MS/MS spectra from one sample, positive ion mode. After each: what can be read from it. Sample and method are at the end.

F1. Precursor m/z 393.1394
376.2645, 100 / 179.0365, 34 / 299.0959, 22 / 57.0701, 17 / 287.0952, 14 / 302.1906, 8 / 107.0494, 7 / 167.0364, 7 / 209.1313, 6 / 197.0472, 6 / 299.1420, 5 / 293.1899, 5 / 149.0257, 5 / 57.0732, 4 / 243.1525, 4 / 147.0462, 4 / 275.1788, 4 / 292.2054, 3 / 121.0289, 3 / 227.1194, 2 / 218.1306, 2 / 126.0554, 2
Fragments with one fitting formula: 107.0494 C7H7O+, 57.0701 C4H9+. Observed at 6.4 min.

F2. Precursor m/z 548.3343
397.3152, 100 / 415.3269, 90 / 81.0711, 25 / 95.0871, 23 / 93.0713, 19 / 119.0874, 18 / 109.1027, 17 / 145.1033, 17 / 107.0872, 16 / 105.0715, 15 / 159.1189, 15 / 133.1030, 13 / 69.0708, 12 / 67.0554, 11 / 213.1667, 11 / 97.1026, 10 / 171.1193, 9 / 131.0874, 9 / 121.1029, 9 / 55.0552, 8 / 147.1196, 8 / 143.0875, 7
Ion formula probably C27H51NO8P+. Observed at 6.3 min.

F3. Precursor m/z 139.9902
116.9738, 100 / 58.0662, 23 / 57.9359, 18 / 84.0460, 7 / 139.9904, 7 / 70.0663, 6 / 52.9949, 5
Likely inorganic or metal-containing ion. Observed at 6.3 min.

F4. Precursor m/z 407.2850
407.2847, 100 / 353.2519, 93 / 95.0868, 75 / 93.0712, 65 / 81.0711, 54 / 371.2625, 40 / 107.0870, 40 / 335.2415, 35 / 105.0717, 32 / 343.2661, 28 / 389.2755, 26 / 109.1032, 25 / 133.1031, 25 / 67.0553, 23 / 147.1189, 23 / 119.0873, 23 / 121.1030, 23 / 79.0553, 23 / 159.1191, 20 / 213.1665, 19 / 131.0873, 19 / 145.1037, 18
Precursor loses 2 H2O to 371.2625, 3 H2O to 353.2519. Observed at 5.9 min.

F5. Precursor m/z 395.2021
289.1585, 100 <C13H25N2O3S+> / 395.2010, 76 <C20H31N2O4S+ (precursor)> / 229.1367, 60 <C11H21N2OS+> / 107.0507, 52 / 288.1505, 10 / 152.0728, 10 / 134.0621, 8 / 273.1270, 8 <C12H21N2O3S+> / 272.1320, 7 <C13H22NO3S+> / 271.1482, 7 <C13H23N2O2S+> / 271.1230, 6 / 79.0554, 6 / 212.1105, 5 <C11H18NOS+> / 201.1415, 5 <C10H21N2S+> / 213.1048, 4 / 226.1266, 4 / 243.1522, 4 / 198.0942, 4 / 174.0939, 4 / 106.0667, 3 / 261.1636, 3 / 120.0826, 3
Ion formula probably C20H31N2O4S+. Observed at 6.0 min.

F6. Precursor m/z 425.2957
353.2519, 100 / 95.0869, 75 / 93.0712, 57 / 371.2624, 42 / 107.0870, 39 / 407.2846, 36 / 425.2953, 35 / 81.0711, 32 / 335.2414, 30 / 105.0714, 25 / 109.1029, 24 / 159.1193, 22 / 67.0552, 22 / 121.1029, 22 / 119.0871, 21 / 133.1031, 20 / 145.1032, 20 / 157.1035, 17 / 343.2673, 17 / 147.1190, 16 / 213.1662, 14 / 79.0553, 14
Precursor loses H2O to 407.2846, 3 H2O to 371.2624. Observed at 6.0 min.

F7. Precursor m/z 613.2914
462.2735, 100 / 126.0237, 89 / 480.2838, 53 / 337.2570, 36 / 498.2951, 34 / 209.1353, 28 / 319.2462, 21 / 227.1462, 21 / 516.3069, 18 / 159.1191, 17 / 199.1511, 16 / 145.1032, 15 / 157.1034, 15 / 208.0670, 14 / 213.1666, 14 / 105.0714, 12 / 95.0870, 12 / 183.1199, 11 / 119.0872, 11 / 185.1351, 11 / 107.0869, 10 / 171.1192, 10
No confident match or formula. Observed at 6.0 min.

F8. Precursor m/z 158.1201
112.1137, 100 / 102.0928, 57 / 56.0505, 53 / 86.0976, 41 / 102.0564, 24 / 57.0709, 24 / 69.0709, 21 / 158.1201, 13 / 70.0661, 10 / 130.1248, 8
Precursor loses CH2O2 to 112.1137, C4H8 to 102.0564. Observed at 6.0 min.

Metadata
Organism: Mus musculus
MS platform: Q Exactive
Dataset: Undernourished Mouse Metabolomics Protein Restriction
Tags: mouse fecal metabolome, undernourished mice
